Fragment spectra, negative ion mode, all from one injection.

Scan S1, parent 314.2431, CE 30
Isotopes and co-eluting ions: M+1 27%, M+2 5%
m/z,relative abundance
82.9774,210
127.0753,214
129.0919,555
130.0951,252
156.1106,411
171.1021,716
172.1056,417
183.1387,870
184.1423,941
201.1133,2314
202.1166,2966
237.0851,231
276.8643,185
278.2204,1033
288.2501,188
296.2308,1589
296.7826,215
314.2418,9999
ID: The ion is C18H33O4-. The selected precursor is its M+1 isotope peak. RT = 1.8 min

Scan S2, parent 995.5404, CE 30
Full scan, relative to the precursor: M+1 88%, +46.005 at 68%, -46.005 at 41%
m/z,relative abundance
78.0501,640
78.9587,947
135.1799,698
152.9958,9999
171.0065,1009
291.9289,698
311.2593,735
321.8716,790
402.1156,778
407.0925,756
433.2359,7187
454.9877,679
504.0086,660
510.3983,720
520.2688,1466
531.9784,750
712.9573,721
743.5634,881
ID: Best ion formula, uncertain: C47H85N2O16P2-. This ion alone may not settle the call. Estimated probability 0.67. RT = 1.8 min.
Annotated peaks: 78.9587: O3P- | 152.9958: C3H6O5P- | 171.0065: C3H8O6P- | 311.2593: C19H35O3-

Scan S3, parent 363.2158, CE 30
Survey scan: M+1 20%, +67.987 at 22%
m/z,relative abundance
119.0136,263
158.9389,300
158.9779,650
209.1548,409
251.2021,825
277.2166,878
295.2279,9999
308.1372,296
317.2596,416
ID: Best ion formula, uncertain: C19H32NaO5-. This ion alone may not settle the call. Estimated probability 0.89. RT = 1.8 min.
Annotated peaks: 209.1548: C13H21O2- | 251.2021: C16H27O2- | 295.2279: C18H31O3- loss of CHNaO2

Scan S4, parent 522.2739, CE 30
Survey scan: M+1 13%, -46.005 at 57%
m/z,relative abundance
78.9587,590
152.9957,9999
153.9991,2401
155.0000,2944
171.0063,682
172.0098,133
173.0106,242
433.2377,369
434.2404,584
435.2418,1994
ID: Candidate ion formulas, none certain: C24H46NO7P2- (score 0.34, explains 100%). RT = 1.9 min

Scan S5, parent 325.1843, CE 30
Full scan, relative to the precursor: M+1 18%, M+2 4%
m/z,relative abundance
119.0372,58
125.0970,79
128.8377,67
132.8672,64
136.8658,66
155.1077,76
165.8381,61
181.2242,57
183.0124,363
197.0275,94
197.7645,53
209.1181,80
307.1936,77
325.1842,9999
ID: [M-H]- of C18H30O3S; a weak lead is Dodecylbenzenesulfonic acid, CCCCCCCCCCCCc1ccc(S(=O)(=O)O)cc1 or something close to it. Class: Benzene and substituted derivatives. Estimated probability 0.60. RT = 1.9 min.
Chance of each structure for C18H30O3S [M-H]-: Dodecylbenzenesulfonic acid, CCCCCCCCCCCCc1ccc(S(=O)(=O)O)cc1: 0.39 | 4-dodecan-3-ylbenzenesulfonic acid, CCCCCCCCCC(CC)c1ccc(S(=O)(=O)O)cc1: 0.09 | 2-dodecylbenzenesulfonic acid, CCCCCCCCCCCCc1ccccc1S(=O)(=O)O: 0.07 | something else: 0.45
Annotated peaks: 125.0970: C8H13O- | 155.1077: C9H15O2- | 183.0124: C8H7O3S- | 197.0275: C9H9O3S- | 209.1181: C12H17O3- | 325.1842: precursor

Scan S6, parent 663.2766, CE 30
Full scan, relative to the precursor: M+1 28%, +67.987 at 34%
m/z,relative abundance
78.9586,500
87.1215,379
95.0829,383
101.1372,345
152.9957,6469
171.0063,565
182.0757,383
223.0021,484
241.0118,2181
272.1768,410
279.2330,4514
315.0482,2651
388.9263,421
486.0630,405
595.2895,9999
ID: A weak lead: LPI 18:2, C27H49O12P, [M-H+HCOONa]-. This ion alone may not settle the call. Estimated probability 0.54. RT = 1.9 min.
Annotated peaks: 78.9586: O3P- | 279.2330: C18H31O2-

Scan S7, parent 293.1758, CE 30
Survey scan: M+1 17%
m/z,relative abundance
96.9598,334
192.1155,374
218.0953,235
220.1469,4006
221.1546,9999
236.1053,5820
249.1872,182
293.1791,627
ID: Candidate ion formulas, none certain: C17H25O4- (score 0.90, explains 94%). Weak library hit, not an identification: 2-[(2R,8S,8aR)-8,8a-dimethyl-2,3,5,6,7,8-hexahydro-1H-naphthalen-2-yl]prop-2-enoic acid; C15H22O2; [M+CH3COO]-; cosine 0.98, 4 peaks. RT = 1.9 min

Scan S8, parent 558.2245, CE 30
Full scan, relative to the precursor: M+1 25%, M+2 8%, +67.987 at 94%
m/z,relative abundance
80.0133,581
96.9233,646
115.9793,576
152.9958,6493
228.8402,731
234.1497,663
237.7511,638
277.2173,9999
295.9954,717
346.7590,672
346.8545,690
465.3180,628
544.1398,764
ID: Candidate ion formulas, none certain: C22H42NO11P2- (score 0.53, explains 61%). Top candidate: [M-H]- of C22H43NO11P2. Under C22H42NO11P2-: fragment formulas: 277.2173 C18H29O2-, 234.1497 C14H20NO2-, 152.9958 C3H6O5P-, 80.0133 C4H2NO-. RT = 1.9 min

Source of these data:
Organism: Helicoverpa armigera
Mass spectrometer: Thermo Fusion Tribrid Orbitrap
Study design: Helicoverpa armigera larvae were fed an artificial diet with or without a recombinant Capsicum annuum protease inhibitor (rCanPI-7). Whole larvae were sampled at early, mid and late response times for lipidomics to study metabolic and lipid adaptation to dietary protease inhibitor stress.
Sample metadata: material: whole larvae; time: late response (48 h); method: negative mode; treatment: artificial diet (control); medium: artificial diet
Study: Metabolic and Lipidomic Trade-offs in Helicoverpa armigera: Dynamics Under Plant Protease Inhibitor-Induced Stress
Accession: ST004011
